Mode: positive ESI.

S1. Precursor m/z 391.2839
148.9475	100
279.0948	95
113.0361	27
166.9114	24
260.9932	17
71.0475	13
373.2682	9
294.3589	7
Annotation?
Ion formula probably C24H39O4+. A better scan would help confirm this. Much of the strong signal is not assigned to this ion. tR 67.2 min.

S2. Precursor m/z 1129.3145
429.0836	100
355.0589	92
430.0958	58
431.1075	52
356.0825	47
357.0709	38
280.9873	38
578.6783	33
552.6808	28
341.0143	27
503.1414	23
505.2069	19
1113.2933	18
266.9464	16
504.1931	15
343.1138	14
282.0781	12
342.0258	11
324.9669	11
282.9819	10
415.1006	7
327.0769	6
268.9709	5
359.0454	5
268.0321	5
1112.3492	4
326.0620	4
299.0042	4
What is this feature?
Likely siloxane background ion. A better scan would help confirm this. Confidence 0.93. tR 68.9 min.

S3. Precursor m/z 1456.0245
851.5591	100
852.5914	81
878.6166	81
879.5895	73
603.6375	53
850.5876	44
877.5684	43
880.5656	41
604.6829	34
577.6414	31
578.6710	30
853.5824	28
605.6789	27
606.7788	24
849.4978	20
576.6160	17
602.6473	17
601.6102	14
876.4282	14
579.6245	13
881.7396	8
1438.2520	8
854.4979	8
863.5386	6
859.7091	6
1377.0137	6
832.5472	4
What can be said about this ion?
Ion formula probably C81H149O17P2+. Another ion of the same compound would help confirm this. Much of the strong signal is not assigned to this ion. tR 67.0 min.

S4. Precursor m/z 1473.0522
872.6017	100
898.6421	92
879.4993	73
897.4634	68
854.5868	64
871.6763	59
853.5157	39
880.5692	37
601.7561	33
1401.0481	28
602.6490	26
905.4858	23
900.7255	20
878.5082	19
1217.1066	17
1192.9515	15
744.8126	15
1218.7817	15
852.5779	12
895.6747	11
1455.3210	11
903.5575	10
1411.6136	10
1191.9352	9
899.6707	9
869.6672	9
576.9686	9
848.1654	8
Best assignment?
Ion formula probably C81H152NO17P2+. Much of the strong signal is not assigned to this ion. tR 67.0 min.

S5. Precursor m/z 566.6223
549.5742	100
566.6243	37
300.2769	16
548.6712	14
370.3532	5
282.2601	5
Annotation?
Ion formula probably C38H80NO+. A better scan would help confirm this. Much of the strong signal is not assigned to this ion. tR 67.5 min.

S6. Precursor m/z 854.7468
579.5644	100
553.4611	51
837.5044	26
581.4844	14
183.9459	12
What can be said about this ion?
Ion formula C51H100NO8+; adduct and structure open. A better scan would help confirm this. tR 68.1 min.

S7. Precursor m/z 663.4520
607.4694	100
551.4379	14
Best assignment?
Ion formula C42H64O4P+; adduct and structure open. A better scan would help confirm this. tR 67.6 min.

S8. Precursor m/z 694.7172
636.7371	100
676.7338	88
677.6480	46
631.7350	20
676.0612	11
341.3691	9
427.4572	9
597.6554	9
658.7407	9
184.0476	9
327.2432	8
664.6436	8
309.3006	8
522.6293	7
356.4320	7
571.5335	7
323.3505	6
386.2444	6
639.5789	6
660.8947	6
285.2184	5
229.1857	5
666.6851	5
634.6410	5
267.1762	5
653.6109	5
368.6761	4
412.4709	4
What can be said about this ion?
Likely inorganic or metal-containing ion. Confidence 0.65. tR 67.0 min.

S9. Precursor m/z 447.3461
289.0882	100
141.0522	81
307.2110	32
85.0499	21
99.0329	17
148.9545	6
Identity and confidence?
Ion formula probably C28H47O4+. A better scan would help confirm this. Much of the strong signal is not assigned to this ion. tR 67.9 min.

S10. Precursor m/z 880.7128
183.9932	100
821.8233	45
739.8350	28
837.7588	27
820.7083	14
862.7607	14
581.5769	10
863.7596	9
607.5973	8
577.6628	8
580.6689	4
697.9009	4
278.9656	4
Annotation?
Ion formula probably C50H100NNaO7P+. Another ion of the same compound would help confirm this. tR 67.6 min.

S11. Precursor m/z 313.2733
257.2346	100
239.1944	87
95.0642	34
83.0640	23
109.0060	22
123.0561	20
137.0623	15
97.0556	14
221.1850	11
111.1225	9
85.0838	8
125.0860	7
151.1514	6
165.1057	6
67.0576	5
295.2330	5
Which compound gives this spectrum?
Ion formula probably C19H37O3+. A better scan would help confirm this. tR 68.1 min.

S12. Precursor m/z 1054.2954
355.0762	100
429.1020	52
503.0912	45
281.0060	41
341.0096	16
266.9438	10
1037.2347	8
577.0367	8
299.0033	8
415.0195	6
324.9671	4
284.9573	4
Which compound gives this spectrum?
Likely siloxane background ion. A better scan would help confirm this. Confidence 0.93. tR 68.2 min.

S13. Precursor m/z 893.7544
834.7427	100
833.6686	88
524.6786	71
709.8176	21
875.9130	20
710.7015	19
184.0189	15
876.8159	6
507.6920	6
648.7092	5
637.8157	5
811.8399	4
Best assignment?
Ion formula probably C53H101N2O8+. Another ion of the same compound would help confirm this. tR 66.9 min.

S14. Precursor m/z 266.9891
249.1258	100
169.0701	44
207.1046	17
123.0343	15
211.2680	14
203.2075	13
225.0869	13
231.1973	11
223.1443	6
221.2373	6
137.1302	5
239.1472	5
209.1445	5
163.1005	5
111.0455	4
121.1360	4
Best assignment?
Likely inorganic or metal-containing ion. A better scan would help confirm this. Confidence 0.78. tR 68.0 min.

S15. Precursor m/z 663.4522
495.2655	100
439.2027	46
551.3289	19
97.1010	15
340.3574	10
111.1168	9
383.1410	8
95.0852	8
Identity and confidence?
Peaks explained: 551.3289 C34H48O4P+, 495.2655 C30H40O4P+, 439.2027 C26H32O4P+. Likely Tris(2,4-di-tert-butylphenyl)phosphate, CC(C)(C)c1ccc(OP(=O)(Oc2ccc(C(C)(C)C)cc2C(C)(C)C)Oc2ccc(C(C)(C)C)cc2C(C)(C)C)c(C(C)(C)C)c1 or a close isomer (C42H63O4P, [M+H]+). Confidence 0.70. tR 68.7 min.
Chance of each structure for C42H63O4P [M+H]+: Tris(2,4-di-tert-butylphenyl)phosphate, CC(C)(C)c1ccc(OP(=O)(Oc2ccc(C(C)(C)C)cc2C(C)(C)C)Oc2ccc(C(C)(C)C)cc2C(C)(C)C)c(C(C)(C)C)c1 0.37; tris(3,5-ditert-butylphenyl) phosphate, CC(C)(C)c1cc(OP(=O)(Oc2cc(C(C)(C)C)cc(C(C)(C)C)c2)Oc2cc(C(C)(C)C)cc(C(C)(C)C)c2)cc(C(C)(C)C)c1 0.04; not listed 0.59

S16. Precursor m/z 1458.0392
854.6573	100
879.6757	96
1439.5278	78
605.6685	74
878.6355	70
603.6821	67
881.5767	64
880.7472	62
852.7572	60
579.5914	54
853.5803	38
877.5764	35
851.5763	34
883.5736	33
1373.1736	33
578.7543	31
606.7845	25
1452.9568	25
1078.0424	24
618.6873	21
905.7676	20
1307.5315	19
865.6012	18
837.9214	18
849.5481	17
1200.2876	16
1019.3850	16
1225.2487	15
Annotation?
Ion formula probably C81H151O17P2+. Another ion of the same compound would help confirm this. Much of the strong signal is not assigned to this ion. tR 67.7 min.

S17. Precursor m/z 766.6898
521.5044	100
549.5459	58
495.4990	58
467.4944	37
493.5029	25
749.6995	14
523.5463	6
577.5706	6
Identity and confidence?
Ion formula C47H92NO6+; adduct and structure open. A better scan would help confirm this. tR 68.5 min.

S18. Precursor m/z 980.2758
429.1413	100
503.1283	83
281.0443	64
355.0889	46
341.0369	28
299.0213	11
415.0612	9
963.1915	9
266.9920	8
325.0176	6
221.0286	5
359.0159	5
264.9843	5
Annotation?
Likely siloxane background ion. A better scan would help confirm this. Confidence 0.93. tR 67.4 min.

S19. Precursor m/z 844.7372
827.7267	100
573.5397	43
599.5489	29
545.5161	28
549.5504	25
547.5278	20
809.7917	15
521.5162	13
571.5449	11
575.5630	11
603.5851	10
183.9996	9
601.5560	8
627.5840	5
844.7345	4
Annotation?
Ion formula probably C53H98NO6+. tR 69.1 min.

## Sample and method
Organism or sample type: Homo sapiens
Mass spectrometer: LTQ Orbitrap Velos
Method: lipidomics, positive mode
Material: Calu-3 2B4 cells
Time: 0 hours
Treatment: MERS-CoV expressing RFP infection
Project: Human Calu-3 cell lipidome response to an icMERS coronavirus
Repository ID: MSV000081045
